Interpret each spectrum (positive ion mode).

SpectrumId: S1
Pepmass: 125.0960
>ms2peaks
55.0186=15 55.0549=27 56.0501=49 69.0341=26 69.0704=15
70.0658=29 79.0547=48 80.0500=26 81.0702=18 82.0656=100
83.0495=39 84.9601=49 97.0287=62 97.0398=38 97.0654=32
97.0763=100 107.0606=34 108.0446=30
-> Precursor loses C2H4 to 97.0654, C3H6 to 83.0495, C2H6O to 79.0547, C4H8 to 69.0341. Low-mass fragments fit 97.0763 C5H9N2+, 97.0654 C6H9O+, 83.0495 C5H7O+, 82.0656 C5H8N+, 81.0702 C6H9+, 80.0500 C5H6N+, 79.0547 C6H7+, 70.0658 C4H8N+, 69.0704 C5H9+, 69.0341 C4H5O+, 56.0501 C3H6N+, 55.0549 C4H7+, 55.0186 C3H3O+. Commonly read as 70.0658 (proline immonium), though other structures fit. RT 13 s.

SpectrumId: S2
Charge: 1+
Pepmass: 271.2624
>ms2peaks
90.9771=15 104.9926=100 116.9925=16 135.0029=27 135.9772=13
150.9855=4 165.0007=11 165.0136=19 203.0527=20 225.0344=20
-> Ion C17H35O2+, likely [M+H]+ of C17H34O2; structure open. Much of the strong signal is not assigned to this ion. RT 14 s.

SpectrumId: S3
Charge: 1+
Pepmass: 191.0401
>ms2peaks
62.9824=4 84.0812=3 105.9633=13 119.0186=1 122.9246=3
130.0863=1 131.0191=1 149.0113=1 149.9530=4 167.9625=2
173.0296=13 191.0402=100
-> Precursor loses H2O to 173.0296. RT 18 s.

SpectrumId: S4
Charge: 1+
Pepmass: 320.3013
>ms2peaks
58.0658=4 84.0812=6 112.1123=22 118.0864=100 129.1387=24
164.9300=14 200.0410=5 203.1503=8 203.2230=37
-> Low-mass fragments fit 129.1387 C7H17N2+, 118.0864 C5H12NO2+, 112.1123 C7H14N+, 84.0812 C5H10N+. RT 19 s.

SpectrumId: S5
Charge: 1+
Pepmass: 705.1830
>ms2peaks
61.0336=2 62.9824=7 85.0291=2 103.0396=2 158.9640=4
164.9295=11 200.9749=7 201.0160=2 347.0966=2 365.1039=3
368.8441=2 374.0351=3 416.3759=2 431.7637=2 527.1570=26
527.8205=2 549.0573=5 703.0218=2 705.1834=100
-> Low-mass fragments fit 103.0396 C4H7O3+, 85.0291 C4H5O2+. RT 22 s.

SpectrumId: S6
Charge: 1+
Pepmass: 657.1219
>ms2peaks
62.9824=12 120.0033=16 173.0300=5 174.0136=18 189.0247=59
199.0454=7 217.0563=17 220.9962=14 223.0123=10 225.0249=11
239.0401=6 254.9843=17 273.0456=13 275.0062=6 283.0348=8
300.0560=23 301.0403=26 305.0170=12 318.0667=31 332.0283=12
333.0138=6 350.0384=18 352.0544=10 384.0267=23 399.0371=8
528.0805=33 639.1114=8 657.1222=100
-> Formula candidates: C26H29N2O16S+ (96% of fragment height). Precursor loses C5H7NO3 to 528.0805. RT 24 s.

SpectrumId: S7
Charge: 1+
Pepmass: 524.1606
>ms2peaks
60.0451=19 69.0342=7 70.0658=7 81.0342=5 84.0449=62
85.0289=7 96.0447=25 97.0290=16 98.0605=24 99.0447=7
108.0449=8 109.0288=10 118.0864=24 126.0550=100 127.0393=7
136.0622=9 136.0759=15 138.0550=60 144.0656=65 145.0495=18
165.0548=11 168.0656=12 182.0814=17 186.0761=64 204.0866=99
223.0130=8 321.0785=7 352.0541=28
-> Low-mass fragments fit 144.0656 C6H10NO3+, 127.0393 C6H7O3+, 118.0864 C5H12NO2+, 109.0288 C6H5O2+, 108.0449 C6H6NO+, 99.0447 C5H7O2+, 98.0605 C5H8NO+, 97.0290 C5H5O2+, 96.0447 C5H6NO+, 85.0289 C4H5O2+, 84.0449 C4H6NO+, 81.0342 C5H5O+, 70.0658 C4H8N+, 69.0342 C4H5O+, 60.0451 C2H6NO+. Commonly read as 84.0449 (glutamate or glutamine fragment), though other structures fit. RT 28 s.

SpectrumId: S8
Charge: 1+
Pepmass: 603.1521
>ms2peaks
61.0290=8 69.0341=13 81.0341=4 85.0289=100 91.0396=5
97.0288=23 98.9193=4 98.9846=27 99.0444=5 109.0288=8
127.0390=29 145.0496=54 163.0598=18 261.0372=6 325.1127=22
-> Formula candidates: C23H32NaO17+ (95% of fragment height). Low-mass fragments fit 109.0288 C6H5O2+, 97.0288 C5H5O2+, 91.0396 C3H7O3+, 85.0289 C4H5O2+, 69.0341 C4H5O+, 61.0290 C2H5O2+. RT 29 s.

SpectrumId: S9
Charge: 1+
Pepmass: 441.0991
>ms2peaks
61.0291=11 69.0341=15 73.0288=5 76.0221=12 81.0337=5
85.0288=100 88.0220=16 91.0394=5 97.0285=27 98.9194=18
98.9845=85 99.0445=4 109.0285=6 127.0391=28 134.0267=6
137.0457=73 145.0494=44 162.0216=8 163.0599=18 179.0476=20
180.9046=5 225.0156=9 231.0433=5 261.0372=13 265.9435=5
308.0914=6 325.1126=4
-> Precursor loses C6H12O6 to 261.0372. Low-mass fragments fit 91.0394 C3H7O3+, 85.0288 C4H5O2+, 73.0288 C3H5O2+, 69.0341 C4H5O+, 61.0291 C2H5O2+. RT 33 s.

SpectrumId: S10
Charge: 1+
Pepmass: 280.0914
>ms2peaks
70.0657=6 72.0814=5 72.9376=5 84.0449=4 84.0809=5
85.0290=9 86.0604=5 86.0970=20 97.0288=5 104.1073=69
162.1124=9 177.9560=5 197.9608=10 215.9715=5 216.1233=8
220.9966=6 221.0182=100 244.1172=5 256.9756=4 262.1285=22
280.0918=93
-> [M+Na]+ of C8H20NO6P; best candidate, uncertain: Glycero-3-phosphocholine, C[N+](C)(C)CCOP(=O)([O-])OCC(O)CO. Class: Glycerophospholipids. Confidence 0.65. RT 35 s.
Possible structures for C8H20NO6P [M+Na]+ (probability): Glycero-3-phosphocholine, C[N+](C)(C)CCOP(=O)([O-])OCC(O)CO: 0.65 | beta-glycerylphosphocholine, C[N+](C)(C)CCOP(=O)([O-])OC(CO)CO: 0.08 | none of these: 0.27
Peak formulas, by exact mass: 70.0657 C4H8N+ | 72.0814 C4H10N+ | 84.0449 C4H6NO+ | 84.0809 C5H10N+ | 85.0290 C4H5O2+ | 86.0604 C4H8NO+ | 86.0970 C5H12N+ | 97.0288 C5H5O2+ | 104.1073 C5H14NO+ | 162.1124 C7H16NO3+ | 221.0182 C5H11NaO6P+ loss of C3H9N | 280.0918 precursor

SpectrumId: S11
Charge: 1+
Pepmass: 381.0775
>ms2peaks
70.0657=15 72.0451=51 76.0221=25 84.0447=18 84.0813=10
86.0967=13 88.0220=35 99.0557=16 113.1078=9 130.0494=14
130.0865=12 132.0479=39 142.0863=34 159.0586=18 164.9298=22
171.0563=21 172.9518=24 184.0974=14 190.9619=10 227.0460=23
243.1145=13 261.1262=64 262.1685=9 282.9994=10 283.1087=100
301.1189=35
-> Formula candidates: C13H21N2O7S2+ (82% of fragment height). Low-mass fragments fit 130.0494 C5H8NO3+, 113.1078 C6H13N2+, 99.0557 C4H7N2O+, 86.0967 C5H12N+, 84.0813 C5H10N+, 84.0447 C4H6NO+, 72.0451 C3H6NO+, 70.0657 C4H8N+. Commonly read as 84.0447 (glutamate or glutamine fragment), though other structures fit. RT 37 s.

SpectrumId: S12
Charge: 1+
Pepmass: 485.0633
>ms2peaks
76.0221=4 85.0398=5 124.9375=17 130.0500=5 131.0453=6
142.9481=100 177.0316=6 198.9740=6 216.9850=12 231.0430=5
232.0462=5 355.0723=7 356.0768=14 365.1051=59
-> Low-mass fragments fit 130.0500 C5H8NO3+, 85.0398 C3H5N2O+. RT 39 s.

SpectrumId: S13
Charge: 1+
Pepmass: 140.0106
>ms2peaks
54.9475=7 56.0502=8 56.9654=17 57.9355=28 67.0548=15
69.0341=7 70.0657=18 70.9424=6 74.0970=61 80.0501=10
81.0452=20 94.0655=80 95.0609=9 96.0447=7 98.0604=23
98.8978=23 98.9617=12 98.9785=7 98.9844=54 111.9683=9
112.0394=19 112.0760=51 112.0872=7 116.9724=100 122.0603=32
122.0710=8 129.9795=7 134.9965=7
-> Tentative composition C4H7KNO2+. Another ion of the same compound would help confirm this. Much of the strong signal is not assigned to this ion. RT 39 s.

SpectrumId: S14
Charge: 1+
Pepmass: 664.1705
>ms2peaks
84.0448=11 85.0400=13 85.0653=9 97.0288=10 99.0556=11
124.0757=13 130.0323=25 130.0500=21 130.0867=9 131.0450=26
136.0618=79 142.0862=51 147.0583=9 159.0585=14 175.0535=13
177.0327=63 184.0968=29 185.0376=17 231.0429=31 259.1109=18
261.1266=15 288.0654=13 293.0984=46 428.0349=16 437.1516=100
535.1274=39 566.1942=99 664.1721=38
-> Low-mass fragments fit 130.0867 C6H12NO2+, 130.0500 C5H8NO3+, 99.0556 C4H7N2O+, 97.0288 C5H5O2+, 85.0653 C5H9O+, 85.0400 C3H5N2O+, 84.0448 C4H6NO+. RT 40 s.

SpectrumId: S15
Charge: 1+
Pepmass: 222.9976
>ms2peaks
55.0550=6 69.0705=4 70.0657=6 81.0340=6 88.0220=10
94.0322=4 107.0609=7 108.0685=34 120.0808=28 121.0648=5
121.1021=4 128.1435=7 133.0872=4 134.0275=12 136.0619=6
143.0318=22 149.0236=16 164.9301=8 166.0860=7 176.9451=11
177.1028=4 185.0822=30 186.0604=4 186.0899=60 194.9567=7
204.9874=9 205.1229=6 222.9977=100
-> Precursor loses H2O to 204.9874, HPO3 to 143.0318. RT 42 s.

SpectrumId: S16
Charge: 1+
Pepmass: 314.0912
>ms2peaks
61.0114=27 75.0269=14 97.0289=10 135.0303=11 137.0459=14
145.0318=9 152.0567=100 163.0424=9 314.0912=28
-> [M+H]+ of C11H15N5O4S; best candidate, uncertain: CSCC1OC(n2cnc3c(=O)[nH]c(N)nc32)C(O)C1O. Class: 5'-deoxyribonucleosides. Confidence 0.51. RT 43 s.
Possible structures for C11H15N5O4S [M+H]+ (probability): CSCC1OC(n2cnc3c(=O)[nH]c(N)nc32)C(O)C1O: 0.51 | CSCC1OC(n2c(=O)[nH]c3c(N)ncnc32)C(O)C1O: 0.04 | none of these: 0.45
Peak formulas, by exact mass: 61.0114 C2H5S+ | 75.0269 C3H7S+ | 97.0289 C5H5O2+ | 135.0303 C5H3N4O+ | 137.0459 C5H5N4O+ | 145.0318 C6H9O2S+ | 152.0567 C5H6N5O+ | 163.0424 C6H11O3S+ | 314.0912 precursor

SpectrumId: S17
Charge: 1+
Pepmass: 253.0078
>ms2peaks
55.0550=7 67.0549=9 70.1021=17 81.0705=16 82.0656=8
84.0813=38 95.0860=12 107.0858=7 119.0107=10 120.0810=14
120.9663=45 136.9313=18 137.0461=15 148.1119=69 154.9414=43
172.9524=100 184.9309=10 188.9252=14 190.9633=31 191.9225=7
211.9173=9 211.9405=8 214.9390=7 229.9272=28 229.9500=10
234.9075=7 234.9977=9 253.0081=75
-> Precursor loses C5H8O4 to 120.9663. RT 48 s.

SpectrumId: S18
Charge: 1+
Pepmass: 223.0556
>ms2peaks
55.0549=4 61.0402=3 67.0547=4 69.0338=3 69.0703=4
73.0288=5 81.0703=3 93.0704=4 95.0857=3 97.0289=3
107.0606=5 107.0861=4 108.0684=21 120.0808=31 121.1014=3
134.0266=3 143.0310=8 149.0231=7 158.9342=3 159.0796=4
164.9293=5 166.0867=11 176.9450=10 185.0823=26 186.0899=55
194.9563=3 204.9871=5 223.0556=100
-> Low-mass fragments fit 120.0808 C8H10N+, 107.0861 C8H11+, 107.0606 C6H7N2+, 97.0289 C5H5O2+, 93.0704 C7H9+, 81.0703 C6H9+, 69.0703 C5H9+, 69.0338 C4H5O+, 67.0547 C5H7+, 55.0549 C4H7+. Commonly read as 120.0808 (phenylalanine immonium), though other structures fit. RT 50 s.

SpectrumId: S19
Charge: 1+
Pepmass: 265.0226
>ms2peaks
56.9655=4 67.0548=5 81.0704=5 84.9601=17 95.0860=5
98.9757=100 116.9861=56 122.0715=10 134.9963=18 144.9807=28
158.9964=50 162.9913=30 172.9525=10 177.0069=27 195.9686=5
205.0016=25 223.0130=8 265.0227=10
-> Likely calcium adduct ion: CaC7H13O8+. Confidence 0.92. RT 57 s.

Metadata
Sample origin: Golden Syrian hamster
Mass spectrometer: Q Exactive Plus
Study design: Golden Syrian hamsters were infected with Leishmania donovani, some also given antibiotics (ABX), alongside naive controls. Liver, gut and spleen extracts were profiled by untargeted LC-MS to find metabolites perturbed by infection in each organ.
Run details: treatment: no antibiotics; health: uninfected; material: liver; method: C8 column, positive mode, Q Exactive Plus
Project: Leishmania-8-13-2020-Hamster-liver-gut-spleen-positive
